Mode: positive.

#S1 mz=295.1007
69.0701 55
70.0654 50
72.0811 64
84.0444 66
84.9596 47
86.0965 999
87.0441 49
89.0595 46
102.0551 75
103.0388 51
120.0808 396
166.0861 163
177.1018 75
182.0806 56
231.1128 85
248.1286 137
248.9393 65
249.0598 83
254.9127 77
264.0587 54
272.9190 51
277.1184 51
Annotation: Low-mass fragments fit 103.0388 C4H7O3+, 102.0551 C4H8NO2+, 86.0965 C5H12N+, 84.0444 C4H6NO+, 72.0811 C4H10N+, 70.0654 C4H8N+, 69.0701 C5H9+. Possible markers: 86.0965 (leucine or isoleucine immonium). It comes off at 68 s.

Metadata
Sample origin: Homo sapiens
Acquired on: Q Exactive
Study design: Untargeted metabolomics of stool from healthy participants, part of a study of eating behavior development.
Clinical group: healthy
Material: stool
Extract: ethanol-water (9:1)
Method: C18 RP-UHPLC, Q Exactive, positive mode
Data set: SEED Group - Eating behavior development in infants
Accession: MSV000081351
